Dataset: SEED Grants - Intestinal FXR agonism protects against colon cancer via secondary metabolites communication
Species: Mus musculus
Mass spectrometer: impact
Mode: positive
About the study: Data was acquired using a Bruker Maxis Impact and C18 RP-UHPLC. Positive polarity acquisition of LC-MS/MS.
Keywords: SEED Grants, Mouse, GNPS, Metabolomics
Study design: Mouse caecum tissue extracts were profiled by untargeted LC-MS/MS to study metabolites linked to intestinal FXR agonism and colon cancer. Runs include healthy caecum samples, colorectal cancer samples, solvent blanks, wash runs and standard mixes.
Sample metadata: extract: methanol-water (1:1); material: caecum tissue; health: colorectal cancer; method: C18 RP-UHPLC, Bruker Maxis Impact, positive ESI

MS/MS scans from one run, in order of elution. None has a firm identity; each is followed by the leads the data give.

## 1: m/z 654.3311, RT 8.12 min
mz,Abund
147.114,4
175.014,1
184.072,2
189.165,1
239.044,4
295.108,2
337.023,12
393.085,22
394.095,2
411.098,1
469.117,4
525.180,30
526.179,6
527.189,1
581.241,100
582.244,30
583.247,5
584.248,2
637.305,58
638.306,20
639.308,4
Tentative composition C33H54NO8P2+. The call may need more than this one scan.
Peaks: 337.023: C11H15O8P2+; 393.085: C15H23O8P2+; 525.180: C25H35O8P2+; 581.241: C29H43O8P2+ (C4H11N lost); 637.305: C33H51O8P2+ (NH3 lost)
Ranked candidates for C33H50O8P2 [M+NH4]+: CC(C)(C)c1ccc(OP2(=O)OCC3(CO2)COP(=O)(Oc2ccc(C(C)(C)C)cc2C(C)(C)C)OC3)c(C(C)(C)C)c1, p=0.30; other, p=0.70

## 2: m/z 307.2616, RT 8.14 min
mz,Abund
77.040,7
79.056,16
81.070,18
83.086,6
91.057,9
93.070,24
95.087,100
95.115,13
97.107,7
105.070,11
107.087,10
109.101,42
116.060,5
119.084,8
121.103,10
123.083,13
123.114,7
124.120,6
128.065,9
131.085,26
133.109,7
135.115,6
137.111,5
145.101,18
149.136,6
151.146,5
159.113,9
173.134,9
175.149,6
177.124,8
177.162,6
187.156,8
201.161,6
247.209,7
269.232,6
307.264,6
Composition C20H35O2+; not identified further.

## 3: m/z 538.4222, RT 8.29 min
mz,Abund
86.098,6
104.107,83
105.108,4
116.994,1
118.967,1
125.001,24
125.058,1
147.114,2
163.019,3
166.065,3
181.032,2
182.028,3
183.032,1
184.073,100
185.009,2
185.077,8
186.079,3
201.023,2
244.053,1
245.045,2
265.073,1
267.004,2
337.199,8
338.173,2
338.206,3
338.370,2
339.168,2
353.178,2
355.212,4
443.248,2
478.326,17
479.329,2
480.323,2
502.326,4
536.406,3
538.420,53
A weak lead: LPC O-20:0, C28H60NO6P, [M+H]+.
Peaks: 104.107: C5H14NO+; 538.420: C28H61NO6P+ precursor

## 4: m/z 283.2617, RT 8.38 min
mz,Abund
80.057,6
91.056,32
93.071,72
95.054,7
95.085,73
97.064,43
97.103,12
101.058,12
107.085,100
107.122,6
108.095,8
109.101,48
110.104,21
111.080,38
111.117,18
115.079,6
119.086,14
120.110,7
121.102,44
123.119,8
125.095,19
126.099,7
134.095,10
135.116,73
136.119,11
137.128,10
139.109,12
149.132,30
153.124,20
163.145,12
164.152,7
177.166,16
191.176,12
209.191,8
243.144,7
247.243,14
C18H35O2+; most likely C18H34O2 as [M+H]+. No structure assigned.
Peaks: 93.071: C7H9+; 95.085: C7H11+; 97.064: C6H9O+; 107.085: C8H11+; 109.101: C8H13+; 111.080: C7H11O+; 111.117: C8H15+; 121.102: C9H13+; 125.095: C8H13O+; 135.116: C10H15+; 149.132: C11H17+

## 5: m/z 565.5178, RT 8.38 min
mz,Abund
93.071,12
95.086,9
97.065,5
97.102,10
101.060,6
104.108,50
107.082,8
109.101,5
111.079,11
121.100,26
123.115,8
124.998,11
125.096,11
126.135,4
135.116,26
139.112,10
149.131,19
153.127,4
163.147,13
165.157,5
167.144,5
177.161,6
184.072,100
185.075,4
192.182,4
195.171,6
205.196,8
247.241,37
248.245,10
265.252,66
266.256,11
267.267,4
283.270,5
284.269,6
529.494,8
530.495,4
Low-mass fragments fit 139.112 C9H15O+, 135.116 C10H15+, 125.096 C8H13O+, 109.101 C8H13+, 97.065 C6H9O+.

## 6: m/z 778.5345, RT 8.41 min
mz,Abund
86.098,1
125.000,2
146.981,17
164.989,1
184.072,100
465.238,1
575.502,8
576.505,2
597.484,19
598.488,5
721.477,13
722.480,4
C44H77NO8P+; most likely C44H76NO8P as [M+H]+. No structure assigned. Class: Glycerophospholipids.
Peaks: 575.502: C37H67O4+; 721.477: C41H70O8P+ (C3H7N lost)

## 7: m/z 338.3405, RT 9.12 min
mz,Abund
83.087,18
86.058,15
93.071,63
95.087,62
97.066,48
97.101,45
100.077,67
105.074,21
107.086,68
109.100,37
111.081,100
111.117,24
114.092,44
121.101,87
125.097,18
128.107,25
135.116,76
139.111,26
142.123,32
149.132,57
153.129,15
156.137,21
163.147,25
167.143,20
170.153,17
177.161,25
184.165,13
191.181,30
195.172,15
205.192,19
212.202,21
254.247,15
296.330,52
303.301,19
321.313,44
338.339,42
Composition C22H44NO+; not identified further.

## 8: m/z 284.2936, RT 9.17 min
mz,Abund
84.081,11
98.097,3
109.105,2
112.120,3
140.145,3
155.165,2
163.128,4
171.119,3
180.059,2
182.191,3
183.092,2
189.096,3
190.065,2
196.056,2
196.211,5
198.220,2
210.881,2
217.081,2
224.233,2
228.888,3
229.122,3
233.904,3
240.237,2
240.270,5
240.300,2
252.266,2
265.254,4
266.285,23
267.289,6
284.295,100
Composition C18H38NO+; not identified further.

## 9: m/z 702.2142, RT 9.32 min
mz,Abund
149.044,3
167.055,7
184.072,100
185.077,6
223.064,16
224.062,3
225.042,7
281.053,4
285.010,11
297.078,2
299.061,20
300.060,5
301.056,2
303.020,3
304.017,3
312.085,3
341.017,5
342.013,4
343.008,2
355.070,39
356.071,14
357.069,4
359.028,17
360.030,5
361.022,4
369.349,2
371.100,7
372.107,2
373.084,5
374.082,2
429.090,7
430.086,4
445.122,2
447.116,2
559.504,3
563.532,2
Likely siloxane background ion.

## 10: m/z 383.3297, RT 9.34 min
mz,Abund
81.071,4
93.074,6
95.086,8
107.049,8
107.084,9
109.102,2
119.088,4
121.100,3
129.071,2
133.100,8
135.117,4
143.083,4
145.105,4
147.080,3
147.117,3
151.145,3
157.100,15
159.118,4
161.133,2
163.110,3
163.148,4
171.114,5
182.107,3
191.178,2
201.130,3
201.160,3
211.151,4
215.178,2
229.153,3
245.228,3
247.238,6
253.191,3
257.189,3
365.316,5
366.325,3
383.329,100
Composition C27H43O+; not identified further.

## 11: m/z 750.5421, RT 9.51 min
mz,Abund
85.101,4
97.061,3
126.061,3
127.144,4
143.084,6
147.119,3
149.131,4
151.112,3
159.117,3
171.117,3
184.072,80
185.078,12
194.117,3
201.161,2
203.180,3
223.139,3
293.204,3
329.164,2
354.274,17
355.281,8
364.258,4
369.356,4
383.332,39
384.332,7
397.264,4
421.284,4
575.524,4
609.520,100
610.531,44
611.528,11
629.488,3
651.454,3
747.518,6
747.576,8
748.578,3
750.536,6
Composition C43H77NO7P+; not identified further. Class: Glycerophospholipids.
Peaks: 354.274: C17H41NO4P+; 383.332: C27H43O+; 610.531: C37H73NO3P+; 750.536: C43H77NO7P+ precursor

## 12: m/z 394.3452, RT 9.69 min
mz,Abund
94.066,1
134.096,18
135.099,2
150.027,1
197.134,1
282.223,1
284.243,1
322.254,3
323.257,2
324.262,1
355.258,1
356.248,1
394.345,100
[M+H]+ of C28H43N; probably DODPA, CC(C)(C)CC(C)(C)c1ccc(Nc2ccc(C(C)(C)CC(C)(C)C)cc2)cc1 or a near isomer. Class: Benzene and substituted derivatives. A better scan would help confirm this.
Peaks: 134.096: C9H12N+; 394.345: C28H44N+ precursor
Ranked candidates for C28H43N [M+H]+: DODPA, CC(C)(C)CC(C)(C)c1ccc(Nc2ccc(C(C)(C)CC(C)(C)C)cc2)cc1, p=0.43; CCCCCC(C)(C)c1ccc(Nc2ccc(C(C)(C)CCCCC)cc2)cc1, p=0.09; CCCC(C)C(C)(C)c1ccc(Nc2ccc(C(C)(C)C(C)CCC)cc2)cc1, p=0.03; other, p=0.45

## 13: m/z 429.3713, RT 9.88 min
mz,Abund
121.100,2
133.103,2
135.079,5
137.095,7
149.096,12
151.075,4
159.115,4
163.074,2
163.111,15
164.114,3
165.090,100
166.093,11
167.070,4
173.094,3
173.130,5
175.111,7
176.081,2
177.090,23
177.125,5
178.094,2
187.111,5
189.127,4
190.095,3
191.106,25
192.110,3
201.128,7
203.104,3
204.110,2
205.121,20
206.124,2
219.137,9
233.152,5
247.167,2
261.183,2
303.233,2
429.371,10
C29H49O2+; most likely C29H48O2 as [M+H]+. No structure assigned. Class: Prenol lipids.
Peaks: 135.079: C9H11O+; 137.095: C9H13O+; 149.096: C10H13O+; 163.111: C11H15O+; 165.090: C10H13O2+; 175.111: C12H15O+; 177.090: C11H13O2+; 187.111: C13H15O+; 191.106: C12H15O2+; 201.128: C14H17O+; 205.121: C13H17O2+; 219.137: C14H19O2+; 233.152: C15H21O2+; 429.371: C29H49O2+ precursor
Ranked candidates for C29H48O2 [M+H]+: C=C(C)CCCC(C)CCCC(C)CCCC1(C)CCc2c(C)c(O)c(C)c(C)c2O1, p=0.30; C=C(C)C(CCC(C)CCCC(C)C)CCC1(C)CCc2c(C)c(O)c(C)c(C)c2O1, p=0.03; other, p=0.67

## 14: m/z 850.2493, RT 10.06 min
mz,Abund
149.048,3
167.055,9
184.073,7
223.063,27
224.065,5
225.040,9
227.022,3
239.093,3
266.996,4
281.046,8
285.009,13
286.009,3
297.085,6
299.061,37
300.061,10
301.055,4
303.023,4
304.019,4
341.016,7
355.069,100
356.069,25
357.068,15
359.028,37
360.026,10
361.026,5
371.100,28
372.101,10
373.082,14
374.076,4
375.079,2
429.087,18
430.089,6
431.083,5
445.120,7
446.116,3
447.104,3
Likely siloxane background ion.

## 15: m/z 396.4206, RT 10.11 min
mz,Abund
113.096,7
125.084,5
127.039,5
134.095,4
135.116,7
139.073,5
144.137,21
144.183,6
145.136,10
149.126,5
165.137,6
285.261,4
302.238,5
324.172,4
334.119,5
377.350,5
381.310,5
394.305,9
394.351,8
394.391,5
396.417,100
Tentative composition C26H54NO+. A better scan would help confirm this.

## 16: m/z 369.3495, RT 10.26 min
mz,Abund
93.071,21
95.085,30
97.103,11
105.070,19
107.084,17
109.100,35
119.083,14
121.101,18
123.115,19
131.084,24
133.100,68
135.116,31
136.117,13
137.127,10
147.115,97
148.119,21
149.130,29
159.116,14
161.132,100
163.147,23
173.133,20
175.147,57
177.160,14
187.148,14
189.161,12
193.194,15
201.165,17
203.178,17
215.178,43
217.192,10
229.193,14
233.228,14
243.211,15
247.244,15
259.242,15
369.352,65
Composition C27H45+; not identified further. A better scan would help confirm this.
